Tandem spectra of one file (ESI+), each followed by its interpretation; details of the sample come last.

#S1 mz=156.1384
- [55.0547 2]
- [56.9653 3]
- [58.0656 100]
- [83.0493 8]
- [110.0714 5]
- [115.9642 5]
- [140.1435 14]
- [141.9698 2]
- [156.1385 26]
[M+H]+ of C9H17NO, probably Triacetonamine, CC1(C)CC(=O)CC(C)(C)N1. Likely class: Piperidines. Confidence 0.83. Elutes at 0.4 min.
Chance of each structure for C9H17NO [M+H]+: Triacetonamine, CC1(C)CC(=O)CC(C)(C)N1 83%; not listed 17%
Peak formulas, by exact mass: 58.0656 = C3H8N+ (loss of C6H10O); 83.0493 = C5H7O+ (loss of C4H11N); 156.1385 = precursor

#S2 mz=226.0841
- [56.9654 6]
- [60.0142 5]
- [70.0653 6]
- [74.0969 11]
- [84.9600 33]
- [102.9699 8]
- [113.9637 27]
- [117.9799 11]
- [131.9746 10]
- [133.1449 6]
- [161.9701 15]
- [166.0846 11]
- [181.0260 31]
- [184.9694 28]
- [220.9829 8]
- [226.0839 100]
Tentative composition C9H17KNO3+. This ion alone may not settle the call. Elutes at 0.4 min.

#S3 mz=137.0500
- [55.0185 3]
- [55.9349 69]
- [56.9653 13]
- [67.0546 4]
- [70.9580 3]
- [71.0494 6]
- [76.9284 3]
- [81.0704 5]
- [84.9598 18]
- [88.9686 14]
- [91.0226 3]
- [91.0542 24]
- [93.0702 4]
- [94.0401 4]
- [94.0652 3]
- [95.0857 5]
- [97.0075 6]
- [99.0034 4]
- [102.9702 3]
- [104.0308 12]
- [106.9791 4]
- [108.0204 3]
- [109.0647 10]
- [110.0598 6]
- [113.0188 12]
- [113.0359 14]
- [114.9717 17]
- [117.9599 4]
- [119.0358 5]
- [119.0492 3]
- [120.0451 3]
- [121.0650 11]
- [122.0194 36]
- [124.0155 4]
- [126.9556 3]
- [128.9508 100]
No annotation. Elutes at 0.4 min.

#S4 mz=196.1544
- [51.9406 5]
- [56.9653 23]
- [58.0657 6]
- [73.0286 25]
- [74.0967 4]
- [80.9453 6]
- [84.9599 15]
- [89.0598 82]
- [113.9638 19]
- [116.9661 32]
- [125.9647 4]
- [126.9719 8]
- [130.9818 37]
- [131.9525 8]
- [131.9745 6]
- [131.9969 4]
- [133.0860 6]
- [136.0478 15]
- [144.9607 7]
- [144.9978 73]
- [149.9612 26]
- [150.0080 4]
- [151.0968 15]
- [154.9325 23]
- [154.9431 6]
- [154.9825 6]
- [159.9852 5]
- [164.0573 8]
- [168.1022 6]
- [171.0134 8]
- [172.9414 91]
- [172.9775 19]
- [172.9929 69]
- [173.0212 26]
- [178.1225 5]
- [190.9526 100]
Tentative composition C8H22NO4+. Much of the strong signal is not assigned to this ion. Elutes at 0.4 min.

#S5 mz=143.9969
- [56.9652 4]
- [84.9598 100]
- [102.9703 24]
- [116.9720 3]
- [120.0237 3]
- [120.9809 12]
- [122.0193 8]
Reads as inorganic or metal-containing ion. Confidence 0.80. Elutes at 0.4 min.

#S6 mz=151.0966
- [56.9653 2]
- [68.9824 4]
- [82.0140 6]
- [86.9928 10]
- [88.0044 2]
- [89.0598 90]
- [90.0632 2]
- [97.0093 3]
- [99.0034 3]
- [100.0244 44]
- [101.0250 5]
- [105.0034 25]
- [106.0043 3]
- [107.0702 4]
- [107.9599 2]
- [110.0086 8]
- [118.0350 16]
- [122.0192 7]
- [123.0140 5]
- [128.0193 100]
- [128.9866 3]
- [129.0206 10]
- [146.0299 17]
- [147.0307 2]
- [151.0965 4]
Likely formula C6H14O4 ([M+H]+, ion C6H15O4+). Much of the strong signal is not assigned to this ion. Elutes at 0.4 min.

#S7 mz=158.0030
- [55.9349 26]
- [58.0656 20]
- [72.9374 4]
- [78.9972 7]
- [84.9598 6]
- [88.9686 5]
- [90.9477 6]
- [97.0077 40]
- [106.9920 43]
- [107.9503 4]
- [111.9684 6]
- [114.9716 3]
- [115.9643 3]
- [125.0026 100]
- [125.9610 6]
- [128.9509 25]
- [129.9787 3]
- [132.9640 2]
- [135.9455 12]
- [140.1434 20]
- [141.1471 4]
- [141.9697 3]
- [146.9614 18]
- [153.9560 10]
Unknown. Elutes at 0.4 min.

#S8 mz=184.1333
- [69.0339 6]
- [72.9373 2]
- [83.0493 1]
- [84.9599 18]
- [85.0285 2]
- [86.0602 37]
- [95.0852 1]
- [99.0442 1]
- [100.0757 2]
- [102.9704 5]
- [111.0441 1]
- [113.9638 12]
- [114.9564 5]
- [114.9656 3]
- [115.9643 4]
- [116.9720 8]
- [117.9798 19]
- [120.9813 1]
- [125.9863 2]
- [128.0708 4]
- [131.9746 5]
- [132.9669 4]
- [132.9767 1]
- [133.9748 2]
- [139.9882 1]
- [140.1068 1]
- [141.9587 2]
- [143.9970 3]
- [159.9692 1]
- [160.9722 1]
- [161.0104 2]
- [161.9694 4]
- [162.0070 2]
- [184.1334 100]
Tentative composition C10H18NO2+. Elutes at 0.4 min.

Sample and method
Source given for the study: environmental samples
Mass spectrometer: Q Exactive
Preparation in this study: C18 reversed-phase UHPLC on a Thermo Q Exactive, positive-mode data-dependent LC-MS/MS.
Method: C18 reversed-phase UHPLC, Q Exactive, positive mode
Dataset: EMP 500 Metabolomics
Tags: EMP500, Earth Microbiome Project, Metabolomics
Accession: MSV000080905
